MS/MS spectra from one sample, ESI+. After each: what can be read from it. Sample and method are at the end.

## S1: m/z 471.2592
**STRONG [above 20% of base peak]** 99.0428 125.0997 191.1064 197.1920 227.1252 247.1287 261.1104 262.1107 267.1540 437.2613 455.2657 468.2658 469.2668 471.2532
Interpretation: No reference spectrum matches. No confident formula. tR 272 s.

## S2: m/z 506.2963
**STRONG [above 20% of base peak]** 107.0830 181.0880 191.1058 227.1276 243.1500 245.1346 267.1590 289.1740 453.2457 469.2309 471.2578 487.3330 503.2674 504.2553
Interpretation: Tentative composition C24H44NO10+. Another ion of the same compound would help confirm this. tR 272 s.

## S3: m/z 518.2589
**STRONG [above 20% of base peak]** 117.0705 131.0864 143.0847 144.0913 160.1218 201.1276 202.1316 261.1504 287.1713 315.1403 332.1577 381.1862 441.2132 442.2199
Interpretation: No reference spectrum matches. No confident formula. Low-mass fragments fit 143.0847 C11H11+, 131.0864 C10H11+, 117.0705 C9H9+. tR 273 s.

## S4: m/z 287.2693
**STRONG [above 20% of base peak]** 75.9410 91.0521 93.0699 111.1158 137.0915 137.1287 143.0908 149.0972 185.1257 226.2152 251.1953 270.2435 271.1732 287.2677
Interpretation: Tentative composition C16H35N2O2+. Some main peaks are unassigned, so the spectrum may be mixed. tR 276 s.

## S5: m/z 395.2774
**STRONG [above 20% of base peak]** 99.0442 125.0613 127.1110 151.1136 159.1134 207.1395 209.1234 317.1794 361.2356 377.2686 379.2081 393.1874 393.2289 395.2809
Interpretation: Tentative composition C23H39O5+. This scan alone may not settle the call. Some main peaks are unassigned, so the spectrum may be mixed. tR 278 s.

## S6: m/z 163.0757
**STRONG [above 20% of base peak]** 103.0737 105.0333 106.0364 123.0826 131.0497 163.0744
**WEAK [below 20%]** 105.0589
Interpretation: Likely formula C10H10O2 ([M+H]+, ion C10H11O2+). This scan alone may not settle the call. tR 279 s.
Chance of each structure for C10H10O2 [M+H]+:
  Benzoylacetone, CC(=O)CC(=O)c1ccccc1 (35%)
  1-(7-methoxycyclohepta-1,3,4,6-tetraen-1-yl)ethanone, COC1=CC=C=CC=C1C(C)=O (11%)
  1-cyclopenta-2,4-dien-1-ylidene-5-hydroxypent-3-en-2-one, O=C(C=CCO)C=C1C=CC=C1 (7%)
  Allyl benzoate, C=CCOC(=O)c1ccccc1 (6%)
  not listed (41%)

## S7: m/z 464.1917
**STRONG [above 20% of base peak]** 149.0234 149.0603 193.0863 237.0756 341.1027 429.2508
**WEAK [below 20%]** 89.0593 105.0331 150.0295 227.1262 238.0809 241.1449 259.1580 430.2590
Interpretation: Likely formula C23H26O9 ([M+NH4]+, ion C23H30NO9+). Likely class: Benzene and substituted derivatives. This scan alone may not settle the call. tR 280 s.
Chance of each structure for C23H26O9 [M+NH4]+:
  O=C(OCCOCCOC(=O)c1ccccc1C(=O)OCCOCCO)c1ccccc1 (in silico) (20%)
  not listed (80%)

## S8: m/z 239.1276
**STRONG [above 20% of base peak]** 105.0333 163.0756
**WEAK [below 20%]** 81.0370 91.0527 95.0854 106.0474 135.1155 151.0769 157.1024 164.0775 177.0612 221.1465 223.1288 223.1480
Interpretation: Likely formula C13H18O4 ([M+H]+, ion C13H19O4+). Some main peaks are unassigned, so the spectrum may be mixed. tR 282 s.

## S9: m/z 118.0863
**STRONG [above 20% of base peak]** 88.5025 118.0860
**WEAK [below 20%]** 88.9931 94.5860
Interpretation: Tentative composition C5H12NO2+. This scan alone may not settle the call. tR 282 s.

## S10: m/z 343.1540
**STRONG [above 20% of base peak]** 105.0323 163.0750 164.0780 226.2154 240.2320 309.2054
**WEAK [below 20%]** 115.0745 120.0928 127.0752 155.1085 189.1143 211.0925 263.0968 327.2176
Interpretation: Tentatively Di(propylene glycol) dibenzoate, CC(COCC(C)OC(=O)c1ccccc1)OC(=O)c1ccccc1 or a related isomer (C20H22O5, [M+H]+). Some main peaks are unassigned, so the spectrum may be mixed. tR 283 s.

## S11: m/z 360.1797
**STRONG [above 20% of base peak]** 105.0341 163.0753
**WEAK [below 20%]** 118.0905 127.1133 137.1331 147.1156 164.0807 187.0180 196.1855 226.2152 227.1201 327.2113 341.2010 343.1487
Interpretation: Ion formula C20H26NO5+; adduct and structure open. This scan alone may not settle the call. tR 283 s.

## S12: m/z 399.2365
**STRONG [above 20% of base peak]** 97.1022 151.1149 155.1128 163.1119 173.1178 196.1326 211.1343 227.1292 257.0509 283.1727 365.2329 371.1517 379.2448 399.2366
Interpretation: Tentative composition C21H35O7+. This scan alone may not settle the call. Some main peaks are unassigned, so the spectrum may be mixed. tR 283 s.

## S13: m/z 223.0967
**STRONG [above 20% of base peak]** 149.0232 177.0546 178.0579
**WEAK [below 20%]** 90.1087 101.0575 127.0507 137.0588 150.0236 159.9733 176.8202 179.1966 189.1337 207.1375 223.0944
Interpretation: [M+H]+ of C12H14O4, probably Diethyl phthalate, CCOC(=O)c1ccccc1C(=O)OCC. This scan alone may not settle the call. tR 286 s.
Chance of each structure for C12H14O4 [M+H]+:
  Diethyl phthalate, CCOC(=O)c1ccccc1C(=O)OCC (80%)
  not listed (20%)

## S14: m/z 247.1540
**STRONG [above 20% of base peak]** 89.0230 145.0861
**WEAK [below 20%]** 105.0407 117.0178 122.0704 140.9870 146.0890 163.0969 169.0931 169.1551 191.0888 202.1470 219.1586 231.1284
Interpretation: Tentative composition C12H23O5+. This scan alone may not settle the call. tR 289 s.
Chance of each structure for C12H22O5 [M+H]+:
  butyl 2-(2-butoxy-2-oxoethoxy)acetate, CCCCOC(=O)COCC(=O)OCCCC (9%)
  dibutyl (s)-malate, CCCCOC(=O)CC(O)C(=O)OCCCC (7%)
  not listed (84%)

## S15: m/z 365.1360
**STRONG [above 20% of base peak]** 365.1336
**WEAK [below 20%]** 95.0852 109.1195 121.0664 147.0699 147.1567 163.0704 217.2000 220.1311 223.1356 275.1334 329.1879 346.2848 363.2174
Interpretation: Tentative composition C20H22NaO5+. Another ion of the same compound would help confirm this. tR 296 s.

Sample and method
Organism: Homo sapiens
MS platform: maXis
Preparation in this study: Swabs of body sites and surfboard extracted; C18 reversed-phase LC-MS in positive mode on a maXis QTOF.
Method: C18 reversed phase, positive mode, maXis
Material: skin swab: Head
Project: Surferbiome Ireland
Repository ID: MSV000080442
